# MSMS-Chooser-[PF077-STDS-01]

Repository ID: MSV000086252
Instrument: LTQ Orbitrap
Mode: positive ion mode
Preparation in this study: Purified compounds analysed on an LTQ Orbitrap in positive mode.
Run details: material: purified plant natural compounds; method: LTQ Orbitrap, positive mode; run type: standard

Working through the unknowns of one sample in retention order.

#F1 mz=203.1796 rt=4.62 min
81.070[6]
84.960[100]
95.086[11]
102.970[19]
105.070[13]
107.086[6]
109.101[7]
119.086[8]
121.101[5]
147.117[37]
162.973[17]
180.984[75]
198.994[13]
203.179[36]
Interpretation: Ion formula C15H23+; adduct and structure open. Some main peaks are unassigned, so the spectrum may be mixed.

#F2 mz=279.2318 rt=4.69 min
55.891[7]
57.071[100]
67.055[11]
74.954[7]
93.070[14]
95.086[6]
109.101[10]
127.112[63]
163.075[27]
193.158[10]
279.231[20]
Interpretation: Tentative composition C18H31O2+. A better scan would help confirm this. (p = 0.87).
Fragment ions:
- 57.071 C4H9+
- 67.055 C5H7+
- 93.070 C7H9+
- 95.086 C7H11+
- 109.101 C8H13+
- 127.112 C8H15O+
- 193.158 C13H21O+ (C5H10O lost)
- 279.231 precursor

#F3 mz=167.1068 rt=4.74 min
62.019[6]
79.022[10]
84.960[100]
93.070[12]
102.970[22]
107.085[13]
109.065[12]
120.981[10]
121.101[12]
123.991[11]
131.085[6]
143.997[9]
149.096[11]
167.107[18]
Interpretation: Likely formula C10H14O2 ([M+H]+, ion C10H15O2+). Some main peaks are unassigned, so the spectrum may be mixed.

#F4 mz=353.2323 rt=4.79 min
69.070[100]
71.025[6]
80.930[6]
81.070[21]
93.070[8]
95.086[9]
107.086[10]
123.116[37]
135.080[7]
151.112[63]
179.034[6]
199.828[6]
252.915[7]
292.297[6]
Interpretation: Tentative composition C20H33O5+. (p = 0.68).
Fragment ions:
- 69.070 C5H9+
- 81.070 C6H9+
- 93.070 C7H9+
- 95.086 C7H11+
- 107.086 C8H11+
- 123.116 C9H15+
- 135.080 C9H11O+
- 151.112 C10H15O+
- 179.034 C9H7O4+

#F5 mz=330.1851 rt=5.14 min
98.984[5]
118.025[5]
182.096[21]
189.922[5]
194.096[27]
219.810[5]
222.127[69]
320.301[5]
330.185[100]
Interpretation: Tentative formulas, best first: C23H24NO+, score 0.70; C15H28N3O3S+, score 0.12. Assuming C23H24NO+: fragments: 222.127 C16H16N+, 194.096 C14H12N+, 182.096 C13H12N+. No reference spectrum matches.

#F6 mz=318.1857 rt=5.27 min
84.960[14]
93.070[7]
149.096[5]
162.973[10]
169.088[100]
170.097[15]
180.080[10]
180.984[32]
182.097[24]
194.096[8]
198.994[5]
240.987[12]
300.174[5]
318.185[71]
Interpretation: Small ions: 170.097 C12H12N+, 93.070 C7H9+. No confident formula. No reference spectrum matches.

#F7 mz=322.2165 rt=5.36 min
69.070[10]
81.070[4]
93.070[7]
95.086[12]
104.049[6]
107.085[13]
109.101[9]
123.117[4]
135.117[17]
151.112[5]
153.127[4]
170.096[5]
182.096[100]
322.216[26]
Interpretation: Likely formula C22H27NO ([M+H]+, ion C22H28NO+). (p = 0.72).
Fragment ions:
- 69.070 C5H9+
- 81.070 C6H9+
- 93.070 C7H9+
- 95.086 C7H11+
- 104.049 C7H6N+
- 107.085 C8H11+
- 109.101 C8H13+
- 123.117 C9H15+
- 135.117 C10H15+
- 151.112 C10H15O+
- 170.096 C12H12N+
- 182.096 C13H12N+
- 322.216 precursor

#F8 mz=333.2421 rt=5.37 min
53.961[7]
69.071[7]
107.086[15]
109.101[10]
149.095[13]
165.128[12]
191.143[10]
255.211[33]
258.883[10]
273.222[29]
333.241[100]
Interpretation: Likely formula C21H32O3 ([M+H]+, ion C21H33O3+). Class: Prenol lipids. (p = 0.77).
Fragment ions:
- 69.071 C5H9+
- 107.086 C8H11+
- 109.101 C8H13+
- 149.095 C10H13O+
- 165.128 C11H17O+
- 191.143 C13H19O+
- 255.211 C19H27+ (C2H6O3 lost)
- 273.222 C19H29O+ (C2H4O2 lost)
- 333.241 precursor
Chance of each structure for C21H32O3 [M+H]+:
- COC(=O)C1(C)CCCC2(C)C3CCC4CC3(CCC12)CC41CO1, p=0.29
- CC12CCC3C(CCC4C(C)(C(=O)CO)CCCC34C)(CC1=O)C2, p=0.10
- Isosteviol, methyl ester, COC(=O)C1(C)CCCC2(C)C3CCC4(C)CC3(CCC12)CC4=O, p=0.06
- COC(=O)C1(C)CCCC2(C)C3CCC(C(C)C)C(=O)C3=CCC12, p=0.05
- something else, p=0.50

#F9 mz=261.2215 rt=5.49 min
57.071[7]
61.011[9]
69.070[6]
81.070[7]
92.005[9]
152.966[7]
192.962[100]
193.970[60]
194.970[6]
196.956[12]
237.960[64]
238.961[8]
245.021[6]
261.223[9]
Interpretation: Ion formula C18H29O+; adduct and structure open. Another ion of the same compound would help confirm this. Some main peaks are unassigned, so the spectrum may be mixed.

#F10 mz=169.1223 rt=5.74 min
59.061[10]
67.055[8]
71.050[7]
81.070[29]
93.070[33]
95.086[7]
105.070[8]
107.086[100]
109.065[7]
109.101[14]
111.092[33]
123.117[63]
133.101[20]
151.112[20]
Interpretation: Likely formula C10H16O2 ([M+H]+, ion C10H17O2+). (p = 0.82).
Fragment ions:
- 67.055 C5H7+
- 71.050 C4H7O+ (C6H10O lost)
- 81.070 C6H9+ (C4H8O2 lost)
- 93.070 C7H9+ (C3H8O2 lost)
- 95.086 C7H11+ (C3H6O2 lost)
- 105.070 C8H9+ (C2H8O2 lost)
- 107.086 C8H11+ (C2H6O2 lost)
- 109.065 C7H9O+ (C3H8O lost)
- 109.101 C8H13+ (C2H4O2 lost)
- 123.117 C9H15+ (CH2O2 lost)
- 133.101 C10H13+ (2 H2O lost)
- 151.112 C10H15O+ (H2O lost)

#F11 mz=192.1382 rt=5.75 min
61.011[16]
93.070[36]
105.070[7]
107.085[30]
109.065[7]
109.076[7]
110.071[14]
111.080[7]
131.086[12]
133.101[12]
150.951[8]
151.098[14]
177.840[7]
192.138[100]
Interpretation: Likely formula C12H17NO ([M+H]+, ion C12H18NO+). (p = 0.72).
Fragment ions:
- 93.070 C7H9+ (C5H9NO lost)
- 105.070 C8H9+ (C4H9NO lost)
- 107.085 C8H11+ (C4H7NO lost)
- 109.065 C7H9O+ (C5H9N lost)
- 111.080 C7H11O+ (C5H7N lost)
- 131.086 C10H11+ (C2H7NO lost)
- 133.101 C10H13+ (C2H5NO lost)
- 192.138 precursor
Chance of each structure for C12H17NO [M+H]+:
- 4-azatetracyclo[6.3.1.16,10.01,5]tridecan-3-one, O=C1CC23CC4CC(CC(C4)C2N1)C3, p=0.18
- N-(7-methylidene-3-bicyclo[3.3.1]non-2-enyl)acetamide, C=C1CC2C=C(NC(C)=O)CC(C1)C2, p=0.05
- something else, p=0.77

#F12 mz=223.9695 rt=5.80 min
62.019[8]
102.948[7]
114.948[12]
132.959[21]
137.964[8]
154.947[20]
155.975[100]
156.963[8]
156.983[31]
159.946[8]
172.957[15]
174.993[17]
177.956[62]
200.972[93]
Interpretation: Reads as inorganic or metal-containing ion. (p = 0.80)

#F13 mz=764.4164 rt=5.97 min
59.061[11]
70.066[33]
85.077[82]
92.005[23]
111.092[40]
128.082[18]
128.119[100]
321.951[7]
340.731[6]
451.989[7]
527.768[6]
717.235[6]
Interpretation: Small ions: 111.092 C6H11N2+, 85.077 C4H9N2+, 70.066 C4H8N+, 59.061 C2H7N2+. No confident formula. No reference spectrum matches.

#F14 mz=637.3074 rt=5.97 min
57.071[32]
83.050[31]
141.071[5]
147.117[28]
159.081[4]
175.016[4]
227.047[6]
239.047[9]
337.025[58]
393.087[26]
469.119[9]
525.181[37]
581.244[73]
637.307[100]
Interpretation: Tentative composition C33H51O8P2+. (p = 0.66).
Fragment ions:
- 57.071 C4H9+
- 83.050 C5H7O+
- 141.071 C11H9+
- 147.117 C11H15+
- 159.081 C11H11O+
- 175.016 C6H8O4P+
- 393.087 C15H23O8P2+
- 469.119 C21H27O8P2+
- 525.181 C25H35O8P2+
- 581.244 C29H43O8P2+ (C4H8 lost)
- 637.307 precursor

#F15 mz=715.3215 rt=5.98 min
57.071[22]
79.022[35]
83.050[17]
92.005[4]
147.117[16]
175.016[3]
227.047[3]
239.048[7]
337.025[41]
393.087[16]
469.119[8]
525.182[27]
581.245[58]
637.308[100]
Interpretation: Small ions: 147.117 C11H15+, 57.071 C4H9+. No confident formula. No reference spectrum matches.

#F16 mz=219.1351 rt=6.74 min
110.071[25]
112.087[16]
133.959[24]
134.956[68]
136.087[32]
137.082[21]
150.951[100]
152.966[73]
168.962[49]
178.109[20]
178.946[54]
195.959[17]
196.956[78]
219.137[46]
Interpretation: Tentative composition C10H15N6+. The call may need more than this one scan. Some main peaks are unassigned, so the spectrum may be mixed.

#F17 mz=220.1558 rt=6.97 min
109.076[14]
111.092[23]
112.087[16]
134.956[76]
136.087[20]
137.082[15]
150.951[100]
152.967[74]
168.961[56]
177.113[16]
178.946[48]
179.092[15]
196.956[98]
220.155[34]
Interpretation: Small ions: 111.092 C6H11N2+, 109.076 C6H9N2+. No confident formula. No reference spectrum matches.

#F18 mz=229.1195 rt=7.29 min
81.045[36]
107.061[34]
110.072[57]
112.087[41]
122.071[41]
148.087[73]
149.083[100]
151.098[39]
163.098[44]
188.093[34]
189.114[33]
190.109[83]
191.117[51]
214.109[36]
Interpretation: Tentative composition C11H13N6+. Another ion of the same compound would help confirm this. (p = 0.89).
Fragment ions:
- 81.045 C4H5N2+
- 107.061 C6H7N2+
- 110.072 C5H8N3+
- 112.087 C5H10N3+
- 122.071 C6H8N3+
- 148.087 C8H10N3+ (C3H3N3 lost)
- 149.083 C7H9N4+ (C4H4N2 lost)
- 151.098 C7H11N4+ (C4H2N2 lost)
- 163.098 C8H11N4+ (C3H2N2 lost)
- 188.093 C9H10N5+ (C2H3N lost)
- 189.114 C10H13N4+ (CN2 lost)
- 190.109 C9H12N5+ (C2HN lost)

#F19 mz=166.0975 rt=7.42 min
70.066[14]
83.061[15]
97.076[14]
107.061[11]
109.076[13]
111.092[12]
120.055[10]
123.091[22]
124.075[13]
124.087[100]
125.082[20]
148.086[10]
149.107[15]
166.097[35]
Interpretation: Likely formula C8H11N3O ([M+H]+, ion C8H12N3O+). (p = 0.81).
Fragment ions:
- 70.066 C4H8N+ (C4H4N2O lost)
- 83.061 C4H7N2+ (C4H5NO lost)
- 97.076 C5H9N2+ (C3H3NO lost)
- 107.061 C6H7N2+ (C2H5NO lost)
- 109.076 C6H9N2+ (C2H3NO lost)
- 111.092 C6H11N2+ (C2HNO lost)
- 120.055 C6H6N3+ (C2H6O lost)
- 123.091 C7H11N2+ (HNCO lost)
- 124.075 C7H10NO+ (CH2N2 lost)
- 124.087 C6H10N3+ (C2H2O lost)
- 148.086 C8H10N3+ (H2O lost)
- 166.097 precursor

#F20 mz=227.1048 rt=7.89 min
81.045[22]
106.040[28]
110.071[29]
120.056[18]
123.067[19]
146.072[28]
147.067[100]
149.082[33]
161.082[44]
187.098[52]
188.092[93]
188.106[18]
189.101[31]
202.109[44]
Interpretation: Mass differences fit C6H10O4 to 81.045. Small ions: 81.045 C4H5N2+. Tentative formulas, best first: C11H11N6+, score 0.24. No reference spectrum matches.

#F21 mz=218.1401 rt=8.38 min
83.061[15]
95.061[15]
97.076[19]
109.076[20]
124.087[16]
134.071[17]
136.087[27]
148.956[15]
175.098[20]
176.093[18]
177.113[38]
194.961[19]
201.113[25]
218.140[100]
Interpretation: Tentative composition C11H16N5+. A better scan would help confirm this. (p = 0.87).
Fragment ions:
- 83.061 C4H7N2+
- 95.061 C5H7N2+
- 97.076 C5H9N2+
- 109.076 C6H9N2+
- 124.087 C6H10N3+ (C5H6N2 lost)
- 134.071 C7H8N3+ (C4H8N2 lost)
- 136.087 C7H10N3+ (C4H6N2 lost)
- 175.098 C9H11N4+ (C2H5N lost)
- 176.093 C8H10N5+ (C3H6 lost)
- 201.113 C11H13N4+ (NH3 lost)
- 218.140 precursor

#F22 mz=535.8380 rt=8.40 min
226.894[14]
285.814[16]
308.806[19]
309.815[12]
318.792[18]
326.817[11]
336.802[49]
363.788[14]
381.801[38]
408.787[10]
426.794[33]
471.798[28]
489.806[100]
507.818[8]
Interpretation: Reads as inorganic or metal-containing ion. (p = 0.80)

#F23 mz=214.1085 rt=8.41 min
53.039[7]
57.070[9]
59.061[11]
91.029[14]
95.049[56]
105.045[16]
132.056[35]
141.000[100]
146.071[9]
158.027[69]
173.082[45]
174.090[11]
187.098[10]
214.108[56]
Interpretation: Tentative composition C11H12N5+.

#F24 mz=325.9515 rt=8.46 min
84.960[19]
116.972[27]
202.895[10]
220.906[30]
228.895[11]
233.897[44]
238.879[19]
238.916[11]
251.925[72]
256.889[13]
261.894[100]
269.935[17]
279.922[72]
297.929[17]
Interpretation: Reads as inorganic or metal-containing ion. (p = 0.80)

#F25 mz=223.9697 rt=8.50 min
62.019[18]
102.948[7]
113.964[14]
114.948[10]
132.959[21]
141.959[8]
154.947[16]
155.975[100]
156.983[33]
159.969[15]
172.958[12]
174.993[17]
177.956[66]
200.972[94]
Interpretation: Reads as inorganic or metal-containing ion. (p = 0.80)

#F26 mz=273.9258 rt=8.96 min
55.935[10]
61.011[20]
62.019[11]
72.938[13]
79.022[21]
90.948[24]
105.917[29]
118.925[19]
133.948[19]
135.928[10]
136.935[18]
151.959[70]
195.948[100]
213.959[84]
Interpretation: Likely iron adduct ion: FeC10H4NO3S+. (p = 0.82)
